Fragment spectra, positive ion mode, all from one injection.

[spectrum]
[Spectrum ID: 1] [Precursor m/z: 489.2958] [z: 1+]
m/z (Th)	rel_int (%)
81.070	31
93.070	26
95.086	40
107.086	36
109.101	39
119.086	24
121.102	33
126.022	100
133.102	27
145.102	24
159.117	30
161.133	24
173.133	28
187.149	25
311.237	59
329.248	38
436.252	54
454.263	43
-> Low-mass fragments fit 173.133 C13H17+, 161.133 C12H17+, 159.117 C12H15+, 145.102 C11H13+, 133.102 C10H13+, 121.102 C9H13+, 119.086 C9H11+, 109.101 C8H13+, 107.086 C8H11+, 95.086 C7H11+, 93.070 C7H9+, 81.070 C6H9+. Formula: undetermined. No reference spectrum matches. It comes off at 234 s.

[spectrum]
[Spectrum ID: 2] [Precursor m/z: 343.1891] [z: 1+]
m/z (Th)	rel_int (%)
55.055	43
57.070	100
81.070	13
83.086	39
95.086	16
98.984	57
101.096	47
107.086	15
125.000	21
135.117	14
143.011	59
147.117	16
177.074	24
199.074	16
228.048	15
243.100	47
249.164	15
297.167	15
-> Tentatively bis(2-butoxyethyl) 2-hydroxyethyl phosphate, CCCCOCCOP(=O)(OCCO)OCCOCCCC or a related isomer (C14H31O7P, [M+H]+). Likely class: Organic phosphoric acids and derivatives. Confidence 0.52. It comes off at 242 s.
Candidates for C14H31O7P [M+H]+, with the chance of each: bis(2-butoxyethyl) 2-hydroxyethyl phosphate, CCCCOCCOP(=O)(OCCO)OCCOCCCC: 0.41 | CCCCOCCOCCOP(=O)(O)OCCOCCCC (in silico): 0.06 | something else: 0.53
Assigned peaks: 55.055 = C4H7+ | 57.070 = C4H9+ | 81.070 = C6H9+ | 83.086 = C6H11+ | 95.086 = C7H11+ | 98.984 = H4O4P+ | 101.096 = C6H13O+ | 107.086 = C8H11+ | 125.000 = C2H6O4P+ | 135.117 = C10H15+ | 143.011 = C2H8O5P+ | 147.117 = C11H15+ | 199.074 = C6H16O5P+ | 243.100 = C8H20O6P+

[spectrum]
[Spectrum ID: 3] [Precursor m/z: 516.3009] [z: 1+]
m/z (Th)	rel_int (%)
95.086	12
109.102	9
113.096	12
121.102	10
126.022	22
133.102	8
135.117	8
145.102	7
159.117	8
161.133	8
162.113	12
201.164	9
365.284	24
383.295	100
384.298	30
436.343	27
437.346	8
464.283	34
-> Low-mass fragments fit 161.133 C12H17+, 159.117 C12H15+, 145.102 C11H13+, 135.117 C10H15+, 133.102 C10H13+, 121.102 C9H13+, 113.096 C7H13O+, 109.102 C8H13+, 95.086 C7H11+. Formula: undetermined. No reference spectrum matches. It comes off at 245 s.

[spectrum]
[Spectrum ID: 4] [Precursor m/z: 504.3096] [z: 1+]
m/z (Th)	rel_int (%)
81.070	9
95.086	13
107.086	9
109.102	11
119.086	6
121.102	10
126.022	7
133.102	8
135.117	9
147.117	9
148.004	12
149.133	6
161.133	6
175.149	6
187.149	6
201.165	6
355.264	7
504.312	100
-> Low-mass fragments fit 161.133 C12H17+, 149.133 C11H17+, 147.117 C11H15+, 135.117 C10H15+, 133.102 C10H13+, 121.102 C9H13+, 119.086 C9H11+, 109.102 C8H13+, 107.086 C8H11+, 95.086 C7H11+, 81.070 C6H9+. Formula: undetermined. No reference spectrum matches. It comes off at 262 s.

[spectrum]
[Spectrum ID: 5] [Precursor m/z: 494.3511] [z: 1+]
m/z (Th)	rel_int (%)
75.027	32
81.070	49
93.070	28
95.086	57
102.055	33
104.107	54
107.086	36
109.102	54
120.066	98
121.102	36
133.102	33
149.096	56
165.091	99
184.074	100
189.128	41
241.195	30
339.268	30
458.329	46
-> Low-mass fragments fit 149.096 C10H13O+, 133.102 C10H13+, 121.102 C9H13+, 120.066 C4H10NO3+, 109.102 C8H13+, 107.086 C8H11+, 104.107 C5H14NO+, 102.055 C4H8NO2+, 95.086 C7H11+, 93.070 C7H9+, 81.070 C6H9+. Possible markers: 104.107 (choline). Candidate ion formulas, none certain: C25H52NO6S+ 0.43. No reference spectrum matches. It comes off at 263 s.

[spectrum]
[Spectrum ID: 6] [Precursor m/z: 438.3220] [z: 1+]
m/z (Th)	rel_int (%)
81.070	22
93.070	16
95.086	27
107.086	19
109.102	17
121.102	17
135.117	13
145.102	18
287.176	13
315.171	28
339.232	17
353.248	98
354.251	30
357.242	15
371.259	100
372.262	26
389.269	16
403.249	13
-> Likely formula C25H40O5 ([M+NH4]+, ion C25H44NO5+). Confidence 0.85. It comes off at 264 s.
Candidates for C25H40O5 [M+NH4]+, with the chance of each: COC(=O)CCC(C)C1CCC2C3C(O)CC4CC(O)CCC4(C)C3CC(=O)C12C: 0.11 | something else: 0.89
Assigned peaks: 81.070 = C6H9+ | 93.070 = C7H9+ | 95.086 = C7H11+ | 107.086 = C8H11+ | 109.102 = C8H13+ | 121.102 = C9H13+ | 135.117 = C10H15+ | 145.102 = C11H13+ | 339.232 = C23H31O2+ (loss of C2H13NO3) | 353.248 = C24H33O2+ (loss of CH11NO3) | 357.242 = C23H33O3+ (loss of C2H11NO2) | 371.259 = C24H35O3+ (loss of CH9NO2) | 389.269 = C24H37O4+ (loss of CH7NO)

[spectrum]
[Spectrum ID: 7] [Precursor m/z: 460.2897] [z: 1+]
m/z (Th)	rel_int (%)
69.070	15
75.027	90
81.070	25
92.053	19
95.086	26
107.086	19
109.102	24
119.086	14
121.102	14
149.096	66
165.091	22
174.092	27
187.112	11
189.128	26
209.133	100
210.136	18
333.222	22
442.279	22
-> Mass differences fit H2O to 442.279. Candidate ion formulas, none certain: C27H42NO3S+ 0.84. Under C27H42NO3S+: assigned ions: 442.279 C27H40NO2S+, 333.222 C24H29O+, 209.133 C16H17+, 189.128 C13H17O+, 187.112 C13H15O+, 174.092 C11H12NO+, 165.091 C10H13O2+, 149.096 C10H13O+, 121.102 C9H13+, 119.086 C9H11+, 109.102 C8H13+, 107.086 C8H11+, 95.086 C7H11+, 92.053 C3H10NS+, 81.070 C6H9+, 75.027 C3H7S+, 69.070 C5H9+. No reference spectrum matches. It comes off at 276 s.

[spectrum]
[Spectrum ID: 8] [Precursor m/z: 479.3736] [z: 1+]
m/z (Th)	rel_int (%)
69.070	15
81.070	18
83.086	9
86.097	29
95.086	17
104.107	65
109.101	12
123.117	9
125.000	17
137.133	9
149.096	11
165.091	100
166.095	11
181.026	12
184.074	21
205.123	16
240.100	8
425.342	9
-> Low-mass fragments fit 149.096 C10H13O+, 137.133 C10H17+, 123.117 C9H15+, 109.101 C8H13+, 104.107 C5H14NO+, 95.086 C7H11+, 86.097 C5H12N+, 83.086 C6H11+, 81.070 C6H9+, 69.070 C5H9+. Possible markers: 104.107 (choline). Formula: undetermined. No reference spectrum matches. It comes off at 314 s.

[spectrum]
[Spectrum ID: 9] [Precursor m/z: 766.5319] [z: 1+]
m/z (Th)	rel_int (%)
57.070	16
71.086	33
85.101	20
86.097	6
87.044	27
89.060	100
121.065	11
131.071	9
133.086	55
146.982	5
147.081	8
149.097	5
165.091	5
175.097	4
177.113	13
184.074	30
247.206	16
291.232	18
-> Tentatively CCCCCCCCCc1ccc(OCCOCCOCCOCCOCCOCCOCCOCCOCCOCCOCCOCCO)cc1 or a related isomer (C39H72O13, [M+NH4]+). Confidence 0.52. It comes off at 319 s.
Candidates for C39H72O13 [M+NH4]+, with the chance of each: CCCCCCCCCc1ccc(OCCOCCOCCOCCOCCOCCOCCOCCOCCOCCOCCOCCO)cc1: 0.33 | CCCCCCC(C)(C)c1ccc(OCCOCCOCCOCCOCCOCCOCCOCCOCCOCCOCCOCCO)cc1: 0.04 | something else: 0.63
Assigned peaks: 57.070 = C4H9+ | 71.086 = C5H11+ | 85.101 = C6H13+ | 87.044 = C4H7O2+ | 89.060 = C4H9O2+ | 121.065 = C8H9O+ | 131.071 = C6H11O3+ | 133.086 = C6H13O3+ | 147.081 = C10H11O+ | 149.097 = C10H13O+ | 165.091 = C10H13O2+ | 175.097 = C8H15O4+ | 177.113 = C8H17O4+ | 184.074 = C9H12O4+• | 247.206 = C17H27O+ | 291.232 = C19H31O2+

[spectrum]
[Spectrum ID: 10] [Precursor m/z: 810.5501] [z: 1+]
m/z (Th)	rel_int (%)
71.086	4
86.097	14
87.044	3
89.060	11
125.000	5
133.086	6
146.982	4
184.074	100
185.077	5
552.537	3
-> Low-mass fragments fit 133.086 C6H13O3+, 89.060 C4H9O2+, 86.097 C5H12N+. Formula: undetermined. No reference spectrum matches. It comes off at 320 s.

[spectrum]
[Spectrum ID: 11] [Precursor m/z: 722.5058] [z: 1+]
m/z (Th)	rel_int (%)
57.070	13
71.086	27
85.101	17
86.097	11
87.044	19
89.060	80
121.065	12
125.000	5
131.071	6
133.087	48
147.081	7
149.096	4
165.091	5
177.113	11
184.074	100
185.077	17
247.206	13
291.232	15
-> Low-mass fragments fit 133.087 C6H13O3+, 131.071 C6H11O3+, 121.065 C8H9O+, 89.060 C4H9O2+, 87.044 C4H7O2+, 86.097 C5H12N+, 85.101 C6H13+, 71.086 C5H11+, 57.070 C4H9+. Possible markers: 133.087 (polyethylene glycol unit), 89.060 (polyethylene glycol unit). Formula: undetermined. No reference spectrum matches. It comes off at 320 s.

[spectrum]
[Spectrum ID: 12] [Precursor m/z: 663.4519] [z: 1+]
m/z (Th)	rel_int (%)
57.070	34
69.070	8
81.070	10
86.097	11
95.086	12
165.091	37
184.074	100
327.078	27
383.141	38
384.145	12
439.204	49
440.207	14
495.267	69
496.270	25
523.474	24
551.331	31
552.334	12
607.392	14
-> Mass differences fit C4H8 to 607.392. Low-mass fragments fit 95.086 C7H11+, 86.097 C5H12N+, 81.070 C6H9+, 69.070 C5H9+, 57.070 C4H9+. Formula: undetermined. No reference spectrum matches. It comes off at 333 s.

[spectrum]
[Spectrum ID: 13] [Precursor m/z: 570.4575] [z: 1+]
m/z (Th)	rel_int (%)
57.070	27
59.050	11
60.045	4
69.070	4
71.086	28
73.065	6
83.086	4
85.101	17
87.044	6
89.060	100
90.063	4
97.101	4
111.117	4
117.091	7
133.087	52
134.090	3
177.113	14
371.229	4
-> Tentatively CCCCCCCCCCCCCOCCOCCOCCOCCOCCOCCOCCOCCO or a related isomer (C29H60O9, [M+NH4]+). Likely class: Organooxygen compounds. Confidence 0.52. It comes off at 335 s.
Candidates for C29H60O9 [M+NH4]+, with the chance of each: CCCCCCCCCCCCCOCCOCCOCCOCCOCCOCCOCCOCCO: 0.41 | CC(C)CCCCCCCCCCOCCOCCOCCOCCOCCOCCOCCOCCO: 0.10 | something else: 0.49
Assigned peaks: 57.070 = C4H9+ | 59.050 = C3H7O+ | 69.070 = C5H9+ | 71.086 = C5H11+ | 73.065 = C4H9O+ | 83.086 = C6H11+ | 85.101 = C6H13+ | 87.044 = C4H7O2+ | 89.060 = C4H9O2+ | 111.117 = C8H15+ | 117.091 = C6H13O2+ | 133.087 = C6H13O3+ | 177.113 = C8H17O4+ | 371.229 = C16H35O9+

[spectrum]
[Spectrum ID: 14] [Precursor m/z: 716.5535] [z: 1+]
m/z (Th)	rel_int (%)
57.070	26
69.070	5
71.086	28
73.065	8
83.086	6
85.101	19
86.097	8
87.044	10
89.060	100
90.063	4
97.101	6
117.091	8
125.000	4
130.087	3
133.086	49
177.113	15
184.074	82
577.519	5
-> Low-mass fragments fit 133.086 C6H13O3+, 117.091 C6H13O2+, 97.101 C7H13+, 89.060 C4H9O2+, 87.044 C4H7O2+, 86.097 C5H12N+, 85.101 C6H13+, 83.086 C6H11+, 73.065 C4H9O+, 71.086 C5H11+, 69.070 C5H9+, 57.070 C4H9+. Possible markers: 133.086 (polyethylene glycol unit), 89.060 (polyethylene glycol unit). Formula: undetermined. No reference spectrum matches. It comes off at 340 s.

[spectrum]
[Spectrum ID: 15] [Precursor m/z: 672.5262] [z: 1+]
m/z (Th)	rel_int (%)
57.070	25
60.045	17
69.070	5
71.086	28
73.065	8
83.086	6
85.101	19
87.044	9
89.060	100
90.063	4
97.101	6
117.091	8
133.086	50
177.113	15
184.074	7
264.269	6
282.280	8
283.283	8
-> Tentatively CCCCCCCCCCCCCCOCCOCCOCCOCCOCCOCCOCCOCCOCCOCCO or a related isomer (C34H70O11, [M+NH4]+). Likely class: Organooxygen compounds. Confidence 0.57. It comes off at 341 s.
Candidates for C34H70O11 [M+NH4]+, with the chance of each: CCCCCCCCCCCCCCOCCOCCOCCOCCOCCOCCOCCOCCOCCOCCO: 0.57 | something else: 0.43
Assigned peaks: 57.070 = C4H9+ | 69.070 = C5H9+ | 71.086 = C5H11+ | 73.065 = C4H9O+ | 83.086 = C6H11+ | 85.101 = C6H13+ | 87.044 = C4H7O2+ | 89.060 = C4H9O2+ | 97.101 = C7H13+ | 117.091 = C6H13O2+ | 133.086 = C6H13O3+ | 177.113 = C8H17O4+ | 264.269 = C18H34N+ | 282.280 = C18H36NO+

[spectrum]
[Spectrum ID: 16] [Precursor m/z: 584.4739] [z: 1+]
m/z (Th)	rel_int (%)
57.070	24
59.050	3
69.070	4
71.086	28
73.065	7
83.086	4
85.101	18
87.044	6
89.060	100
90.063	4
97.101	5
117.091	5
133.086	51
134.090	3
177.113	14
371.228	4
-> Tentatively CCCCCCCCCCCCCCOCCOCCOCCOCCOCCOCCOCCOCCO or a related isomer (C30H62O9, [M+NH4]+). Likely class: Organooxygen compounds. Confidence 0.50. It comes off at 342 s.
Candidates for C30H62O9 [M+NH4]+, with the chance of each: CCCCCCCCCCCCCCOCCOCCOCCOCCOCCOCCOCCOCCO: 0.50 | something else: 0.50
Assigned peaks: 57.070 = C4H9+ | 71.086 = C5H11+ | 73.065 = C4H9O+ | 83.086 = C6H11+ | 85.101 = C6H13+ | 87.044 = C4H7O2+ | 89.060 = C4H9O2+ | 97.101 = C7H13+ | 117.091 = C6H13O2+ | 133.086 = C6H13O3+ | 177.113 = C8H17O4+

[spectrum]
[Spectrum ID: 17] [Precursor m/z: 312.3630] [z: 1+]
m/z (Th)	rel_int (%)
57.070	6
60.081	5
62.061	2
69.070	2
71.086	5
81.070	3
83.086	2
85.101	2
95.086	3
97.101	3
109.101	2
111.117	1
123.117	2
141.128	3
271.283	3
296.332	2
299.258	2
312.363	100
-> Best ion formula, uncertain: C21H46N+. It comes off at 342 s.

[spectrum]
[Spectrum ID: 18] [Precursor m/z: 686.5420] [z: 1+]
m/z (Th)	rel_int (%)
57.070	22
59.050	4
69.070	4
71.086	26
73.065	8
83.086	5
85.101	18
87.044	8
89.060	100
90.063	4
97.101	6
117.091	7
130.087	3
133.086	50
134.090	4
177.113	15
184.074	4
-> Tentatively CCCCCCCCCCCCCCCOCCOCCOCCOCCOCCOCCOCCOCCOCCOCCO or a related isomer (C35H72O11, [M+NH4]+). Confidence 0.52. It comes off at 346 s.
Candidates for C35H72O11 [M+NH4]+, with the chance of each: CCCCCCCCCCCCCCCOCCOCCOCCOCCOCCOCCOCCOCCOCCOCCO: 0.40 | something else: 0.60
Assigned peaks: 57.070 = C4H9+ | 69.070 = C5H9+ | 71.086 = C5H11+ | 73.065 = C4H9O+ | 83.086 = C6H11+ | 85.101 = C6H13+ | 87.044 = C4H7O2+ | 89.060 = C4H9O2+ | 97.101 = C7H13+ | 117.091 = C6H13O2+ | 133.086 = C6H13O3+ | 177.113 = C8H17O4+

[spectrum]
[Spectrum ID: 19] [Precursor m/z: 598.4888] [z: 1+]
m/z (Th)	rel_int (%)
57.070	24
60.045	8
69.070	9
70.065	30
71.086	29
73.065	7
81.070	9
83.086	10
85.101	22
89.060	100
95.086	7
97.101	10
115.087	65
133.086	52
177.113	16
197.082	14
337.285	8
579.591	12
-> Low-mass fragments fit 133.086 C6H13O3+, 115.087 C5H11N2O+, 97.101 C7H13+, 95.086 C7H11+, 89.060 C4H9O2+, 85.101 C6H13+, 83.086 C6H11+, 81.070 C6H9+, 73.065 C4H9O+, 71.086 C5H11+, 70.065 C4H8N+, 69.070 C5H9+, 60.045 C2H6NO+, 57.070 C4H9+. Possible markers: 133.086 (polyethylene glycol unit), 89.060 (polyethylene glycol unit), 70.065 (proline immonium). Formula: undetermined. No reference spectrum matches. It comes off at 348 s.

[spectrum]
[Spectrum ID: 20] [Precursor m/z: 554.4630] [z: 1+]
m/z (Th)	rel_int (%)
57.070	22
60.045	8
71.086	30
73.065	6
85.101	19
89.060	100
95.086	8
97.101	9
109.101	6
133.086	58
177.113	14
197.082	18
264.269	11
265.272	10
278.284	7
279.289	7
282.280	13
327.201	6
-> Tentatively CCCCCCCCCCCCCCCOCCOCCOCCOCCOCCOCCOCCO or a related isomer (C29H60O8, [M+NH4]+). Likely class: Organooxygen compounds. Confidence 0.52. It comes off at 349 s.
Candidates for C29H60O8 [M+NH4]+, with the chance of each: CCCCCCCCCCCCCCCOCCOCCOCCOCCOCCOCCOCCO: 0.38 | something else: 0.62
Assigned peaks: 57.070 = C4H9+ | 71.086 = C5H11+ | 73.065 = C4H9O+ | 85.101 = C6H13+ | 95.086 = C7H11+ | 97.101 = C7H13+ | 109.101 = C8H13+ | 197.082 = C10H13O4+ | 264.269 = C18H34N+ | 278.284 = C19H36N+ | 282.280 = C18H36NO+ | 327.201 = C14H31O8+

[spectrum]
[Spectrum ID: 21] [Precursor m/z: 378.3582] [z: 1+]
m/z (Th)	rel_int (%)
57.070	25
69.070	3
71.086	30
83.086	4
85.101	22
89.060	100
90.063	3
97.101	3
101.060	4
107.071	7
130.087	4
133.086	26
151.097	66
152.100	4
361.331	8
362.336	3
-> Tentatively 2-[2-(2-pentadecoxyethoxy)ethoxy]ethanol, CCCCCCCCCCCCCCCOCCOCCOCCO or a related isomer (C21H44O4, [M+NH4]+). Likely class: Organooxygen compounds. Confidence 0.63. It comes off at 349 s.
Candidates for C21H44O4 [M+NH4]+, with the chance of each: 2-[2-(2-pentadecoxyethoxy)ethoxy]ethanol, CCCCCCCCCCCCCCCOCCOCCOCCO: 0.63 | something else: 0.37
Assigned peaks: 57.070 = C4H9+ | 71.086 = C5H11+ | 83.086 = C6H11+ | 85.101 = C6H13+ | 101.060 = C5H9O2+ | 107.071 = C4H11O3+ | 151.097 = C6H15O4+ | 361.331 = C21H45O4+ (loss of NH3)

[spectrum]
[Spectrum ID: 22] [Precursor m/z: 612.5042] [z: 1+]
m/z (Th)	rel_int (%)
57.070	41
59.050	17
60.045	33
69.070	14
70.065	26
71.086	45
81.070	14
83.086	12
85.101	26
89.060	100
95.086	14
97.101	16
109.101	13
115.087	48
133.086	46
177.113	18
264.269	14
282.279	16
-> Best ion formula, uncertain: C32H70NO9+. Confidence 0.85. It comes off at 354 s.
Assigned peaks: 57.070 = C4H9+ | 59.050 = C3H7O+ | 69.070 = C5H9+ | 71.086 = C5H11+ | 81.070 = C6H9+ | 83.086 = C6H11+ | 85.101 = C6H13+ | 95.086 = C7H11+ | 97.101 = C7H13+ | 109.101 = C8H13+ | 264.269 = C18H34N+ | 282.279 = C18H36NO+

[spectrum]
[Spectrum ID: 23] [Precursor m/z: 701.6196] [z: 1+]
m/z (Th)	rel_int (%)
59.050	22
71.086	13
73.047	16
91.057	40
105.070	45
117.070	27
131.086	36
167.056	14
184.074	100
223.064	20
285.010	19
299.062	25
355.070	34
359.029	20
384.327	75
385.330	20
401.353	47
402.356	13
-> Low-mass fragments fit 131.086 C10H11+, 117.070 C9H9+, 105.070 C8H9+, 71.086 C5H11+, 59.050 C3H7O+. Formula: undetermined. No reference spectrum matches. It comes off at 360 s.

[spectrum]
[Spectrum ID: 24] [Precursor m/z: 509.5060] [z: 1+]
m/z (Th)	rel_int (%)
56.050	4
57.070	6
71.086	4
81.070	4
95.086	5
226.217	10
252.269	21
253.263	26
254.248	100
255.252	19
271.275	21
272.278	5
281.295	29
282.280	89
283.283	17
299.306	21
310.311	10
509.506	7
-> Tentatively N-[2-(tetradecanoylamino)ethyl]hexadecanamide, CCCCCCCCCCCCCCCC(=O)NCCNC(=O)CCCCCCCCCCCCC or a related isomer (C32H64N2O2, [M+H]+). Confidence 0.52. It comes off at 365 s.
Candidates for C32H64N2O2 [M+H]+, with the chance of each: N-[2-(tetradecanoylamino)ethyl]hexadecanamide, CCCCCCCCCCCCCCCC(=O)NCCNC(=O)CCCCCCCCCCCCC: 0.45 | something else: 0.55
Assigned peaks: 56.050 = C3H6N+ | 57.070 = C4H9+ | 71.086 = C5H11+ | 81.070 = C6H9+ | 95.086 = C7H11+ | 226.217 = C14H28NO+ | 252.269 = C17H34N+ | 254.248 = C16H32NO+ | 271.275 = C16H35N2O+ | 281.295 = C18H37N2+ | 282.280 = C18H36NO+ | 299.306 = C18H39N2O+ | 310.311 = C20H40NO+ | 509.506 = precursor

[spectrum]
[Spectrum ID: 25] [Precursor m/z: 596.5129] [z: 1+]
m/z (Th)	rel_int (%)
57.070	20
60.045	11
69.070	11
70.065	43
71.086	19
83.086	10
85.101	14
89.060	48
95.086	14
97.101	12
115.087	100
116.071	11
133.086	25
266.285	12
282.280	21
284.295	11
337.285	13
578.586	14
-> Low-mass fragments fit 133.086 C6H13O3+, 116.071 C5H10NO2+, 115.087 C5H11N2O+, 97.101 C7H13+, 95.086 C7H11+, 89.060 C4H9O2+, 85.101 C6H13+, 83.086 C6H11+, 71.086 C5H11+, 70.065 C4H8N+, 69.070 C5H9+, 60.045 C2H6NO+, 57.070 C4H9+. Possible markers: 133.086 (polyethylene glycol unit), 89.060 (polyethylene glycol unit), 70.065 (proline immonium). Formula: undetermined. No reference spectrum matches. It comes off at 371 s.

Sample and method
Source: Mus musculus
MS platform: Q-Exactive
Study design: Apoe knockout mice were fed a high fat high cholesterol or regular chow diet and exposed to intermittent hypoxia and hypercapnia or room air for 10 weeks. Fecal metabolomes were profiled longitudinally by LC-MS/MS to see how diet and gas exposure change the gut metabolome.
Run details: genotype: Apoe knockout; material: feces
Dataset: ApoEKO IHC mousegut
